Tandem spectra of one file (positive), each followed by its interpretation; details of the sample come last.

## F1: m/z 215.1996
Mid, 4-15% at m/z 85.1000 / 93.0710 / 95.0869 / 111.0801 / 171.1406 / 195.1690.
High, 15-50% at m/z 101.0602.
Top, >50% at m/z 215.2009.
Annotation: Best ion formula, uncertain: C13H27O2+. tR 395 s.
Chance of each structure for C13H26O2 [M+H]+: dodecyl formate, CCCCCCCCCCCCOC=O: 7%; 2-butyl-3-propylhexanoic acid, CCCCC(C(=O)O)C(CCC)CCC: 7%; CCC(C)CCCC(C)CCCC(=O)O (in silico): 5%; not listed: 81%
Annotated peaks: 215.2009 = C13H27O2+ (precursor); 111.0801 = C7H11O+; 101.0602 = C5H9O2+; 93.0710 = C7H9+; 85.1000 = C6H13+

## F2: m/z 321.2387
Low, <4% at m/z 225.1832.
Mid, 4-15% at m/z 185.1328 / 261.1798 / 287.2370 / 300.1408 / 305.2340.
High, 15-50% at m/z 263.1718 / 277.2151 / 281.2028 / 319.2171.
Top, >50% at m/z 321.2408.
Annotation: Best ion formula, uncertain: C18H34NaO3+. This scan alone may not settle the call. tR 395 s.

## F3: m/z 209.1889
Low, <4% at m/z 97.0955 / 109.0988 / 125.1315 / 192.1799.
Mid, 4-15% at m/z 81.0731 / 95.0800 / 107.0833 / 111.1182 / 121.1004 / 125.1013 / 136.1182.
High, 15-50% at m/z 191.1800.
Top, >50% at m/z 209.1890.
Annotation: The ion is C14H25O+. This scan alone may not settle the call. tR 394 s.

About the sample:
Organism or sample type: Homo sapiens
Mass spectrometer: maXis
Preparation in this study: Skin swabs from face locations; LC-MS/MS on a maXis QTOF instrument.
Sample: time: day 1, 24 hours after first use; treatment: Colgate facial cleanser; material: facial skin swab
Data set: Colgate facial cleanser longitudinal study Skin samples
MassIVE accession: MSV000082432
